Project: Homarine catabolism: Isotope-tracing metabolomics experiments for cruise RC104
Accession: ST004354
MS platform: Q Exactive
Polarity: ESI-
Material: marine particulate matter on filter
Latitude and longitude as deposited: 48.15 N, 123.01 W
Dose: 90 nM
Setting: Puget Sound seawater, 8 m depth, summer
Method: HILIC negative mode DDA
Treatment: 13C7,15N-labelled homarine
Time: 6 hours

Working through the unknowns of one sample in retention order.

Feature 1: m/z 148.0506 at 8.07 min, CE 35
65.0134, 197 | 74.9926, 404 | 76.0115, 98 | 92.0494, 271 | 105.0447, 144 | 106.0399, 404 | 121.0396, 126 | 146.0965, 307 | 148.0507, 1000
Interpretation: Precursor loses HCN to 121.0396, C2H2O to 106.0399, HNCO to 105.0447.

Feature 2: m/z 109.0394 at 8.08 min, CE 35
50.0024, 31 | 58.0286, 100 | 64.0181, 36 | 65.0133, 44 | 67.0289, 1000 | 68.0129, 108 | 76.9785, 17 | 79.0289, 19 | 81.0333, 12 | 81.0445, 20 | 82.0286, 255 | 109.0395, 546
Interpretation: Precursor loses HCN to 82.0286, C2H2O to 67.0289.

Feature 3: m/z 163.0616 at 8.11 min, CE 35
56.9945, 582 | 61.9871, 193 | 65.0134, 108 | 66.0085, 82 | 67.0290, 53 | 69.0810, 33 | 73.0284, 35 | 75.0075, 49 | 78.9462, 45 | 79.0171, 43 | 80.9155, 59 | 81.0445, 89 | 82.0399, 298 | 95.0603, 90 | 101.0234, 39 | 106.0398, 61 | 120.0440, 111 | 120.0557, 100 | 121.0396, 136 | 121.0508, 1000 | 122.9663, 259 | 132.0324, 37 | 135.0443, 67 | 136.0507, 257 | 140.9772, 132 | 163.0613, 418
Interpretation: Precursor loses HCN to 136.0507, C2H2O to 121.0508. Low-mass fragments fit 121.0508 C4H9O4-.

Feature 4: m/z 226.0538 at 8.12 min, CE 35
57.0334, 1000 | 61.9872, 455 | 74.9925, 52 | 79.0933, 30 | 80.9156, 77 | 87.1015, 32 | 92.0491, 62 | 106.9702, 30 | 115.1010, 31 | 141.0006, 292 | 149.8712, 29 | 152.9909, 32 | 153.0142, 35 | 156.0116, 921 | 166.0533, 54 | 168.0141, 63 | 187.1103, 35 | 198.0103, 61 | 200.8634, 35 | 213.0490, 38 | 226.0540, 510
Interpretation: Ion formula probably C10H12NO3S-.

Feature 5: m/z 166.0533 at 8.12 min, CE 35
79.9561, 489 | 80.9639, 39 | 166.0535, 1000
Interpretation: Likely inorganic or metal-containing ion. This scan alone may not settle the call.

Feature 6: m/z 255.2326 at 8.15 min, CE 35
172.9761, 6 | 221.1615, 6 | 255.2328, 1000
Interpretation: Ion formula probably C16H31O2-.

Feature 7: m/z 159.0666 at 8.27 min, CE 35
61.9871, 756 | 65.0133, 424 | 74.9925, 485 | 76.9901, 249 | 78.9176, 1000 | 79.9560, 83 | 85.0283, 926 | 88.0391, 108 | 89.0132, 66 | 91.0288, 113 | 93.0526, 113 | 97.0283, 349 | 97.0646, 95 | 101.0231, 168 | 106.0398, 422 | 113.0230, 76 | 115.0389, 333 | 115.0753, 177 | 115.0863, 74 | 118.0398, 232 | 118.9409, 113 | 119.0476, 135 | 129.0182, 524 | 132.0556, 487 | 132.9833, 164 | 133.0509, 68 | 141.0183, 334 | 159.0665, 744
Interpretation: Precursor loses HCN to 132.0556. Low-mass fragments fit 133.0509 C5H9O4-.

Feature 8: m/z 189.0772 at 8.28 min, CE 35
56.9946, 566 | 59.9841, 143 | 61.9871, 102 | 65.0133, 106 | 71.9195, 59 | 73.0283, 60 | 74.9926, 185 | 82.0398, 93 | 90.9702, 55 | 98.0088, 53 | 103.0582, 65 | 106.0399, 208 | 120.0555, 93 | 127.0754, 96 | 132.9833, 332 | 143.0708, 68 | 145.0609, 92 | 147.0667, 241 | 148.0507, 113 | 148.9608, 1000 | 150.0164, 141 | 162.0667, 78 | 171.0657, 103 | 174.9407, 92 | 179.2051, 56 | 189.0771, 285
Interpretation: Precursor loses C2H2O to 147.0667. Low-mass fragments fit 147.0667 C6H11O4-.

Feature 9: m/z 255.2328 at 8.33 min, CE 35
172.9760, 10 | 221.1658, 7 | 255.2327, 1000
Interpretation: Ion formula probably C16H31O2-.

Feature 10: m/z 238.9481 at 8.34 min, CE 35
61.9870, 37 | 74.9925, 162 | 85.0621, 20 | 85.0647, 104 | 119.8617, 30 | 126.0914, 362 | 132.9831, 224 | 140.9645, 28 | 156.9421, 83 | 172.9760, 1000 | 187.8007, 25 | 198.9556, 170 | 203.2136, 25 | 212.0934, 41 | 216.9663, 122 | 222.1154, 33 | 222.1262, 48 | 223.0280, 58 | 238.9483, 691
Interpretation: Likely inorganic or metal-containing ion.

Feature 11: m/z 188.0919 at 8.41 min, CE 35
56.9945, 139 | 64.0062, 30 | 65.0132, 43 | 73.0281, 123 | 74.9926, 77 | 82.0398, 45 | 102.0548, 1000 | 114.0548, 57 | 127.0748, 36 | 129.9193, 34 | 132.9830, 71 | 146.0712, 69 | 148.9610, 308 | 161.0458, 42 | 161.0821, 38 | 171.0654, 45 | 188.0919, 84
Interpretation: C8H14NO4-; most likely C8H15NO4 as [M-H]-. No structure assigned.

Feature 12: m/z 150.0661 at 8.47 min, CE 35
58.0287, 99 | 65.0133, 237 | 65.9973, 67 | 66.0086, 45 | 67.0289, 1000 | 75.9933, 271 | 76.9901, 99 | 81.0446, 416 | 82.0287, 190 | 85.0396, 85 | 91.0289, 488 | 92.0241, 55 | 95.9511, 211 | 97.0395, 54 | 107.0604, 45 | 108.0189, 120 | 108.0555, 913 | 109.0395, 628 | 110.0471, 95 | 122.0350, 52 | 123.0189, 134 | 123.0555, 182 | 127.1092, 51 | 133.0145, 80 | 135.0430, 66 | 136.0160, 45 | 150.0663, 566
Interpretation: Precursor loses HCN to 123.0555, C2H2O to 108.0555, C3H6 to 108.0189.

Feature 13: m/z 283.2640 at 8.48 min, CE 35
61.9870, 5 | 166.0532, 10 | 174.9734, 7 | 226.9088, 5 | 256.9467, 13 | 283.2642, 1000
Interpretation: The ion is C18H35O2-.

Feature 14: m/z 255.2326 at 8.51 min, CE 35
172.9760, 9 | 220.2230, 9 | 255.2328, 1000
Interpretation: Ion formula probably C16H31O2-. This scan alone may not settle the call.

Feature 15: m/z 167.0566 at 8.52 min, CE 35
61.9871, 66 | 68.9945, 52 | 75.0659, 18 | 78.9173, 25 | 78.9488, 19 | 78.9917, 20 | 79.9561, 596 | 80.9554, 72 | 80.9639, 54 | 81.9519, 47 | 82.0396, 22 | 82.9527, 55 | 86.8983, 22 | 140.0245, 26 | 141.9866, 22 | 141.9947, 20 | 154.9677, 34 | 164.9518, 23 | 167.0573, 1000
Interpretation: Likely inorganic or metal-containing ion.

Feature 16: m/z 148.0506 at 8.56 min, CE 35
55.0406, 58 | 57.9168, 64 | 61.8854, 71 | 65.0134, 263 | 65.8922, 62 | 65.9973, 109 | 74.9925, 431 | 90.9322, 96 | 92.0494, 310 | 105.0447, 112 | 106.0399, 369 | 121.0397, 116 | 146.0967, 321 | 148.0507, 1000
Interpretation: Precursor loses HCN to 121.0397, C2H2O to 106.0399, HNCO to 105.0447.

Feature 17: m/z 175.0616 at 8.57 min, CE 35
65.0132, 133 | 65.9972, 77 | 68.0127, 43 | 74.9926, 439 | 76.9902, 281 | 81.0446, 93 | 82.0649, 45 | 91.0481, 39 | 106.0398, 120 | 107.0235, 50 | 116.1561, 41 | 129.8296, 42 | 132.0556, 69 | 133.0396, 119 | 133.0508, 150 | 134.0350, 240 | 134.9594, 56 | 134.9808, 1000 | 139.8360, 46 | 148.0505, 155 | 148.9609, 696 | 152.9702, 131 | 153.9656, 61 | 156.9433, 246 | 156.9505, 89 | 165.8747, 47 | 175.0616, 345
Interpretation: Precursor loses HCN to 148.0505, C2H2O to 133.0508.

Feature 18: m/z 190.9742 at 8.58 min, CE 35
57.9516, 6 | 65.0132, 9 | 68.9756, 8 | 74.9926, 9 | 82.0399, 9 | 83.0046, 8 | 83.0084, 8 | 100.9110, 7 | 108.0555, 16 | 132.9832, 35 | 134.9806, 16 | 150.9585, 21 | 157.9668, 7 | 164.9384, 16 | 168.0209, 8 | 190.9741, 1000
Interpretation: Likely inorganic or metal-containing ion.

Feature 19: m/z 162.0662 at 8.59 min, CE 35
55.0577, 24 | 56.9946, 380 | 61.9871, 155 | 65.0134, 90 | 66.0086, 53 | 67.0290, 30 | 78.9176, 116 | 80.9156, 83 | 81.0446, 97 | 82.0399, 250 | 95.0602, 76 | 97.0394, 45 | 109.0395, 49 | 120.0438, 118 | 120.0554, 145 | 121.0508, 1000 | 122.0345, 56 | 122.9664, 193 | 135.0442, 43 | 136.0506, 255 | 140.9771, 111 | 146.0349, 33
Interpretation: Low-mass fragments fit 121.0508 C4H9O4-. The spectrum may be mixed.
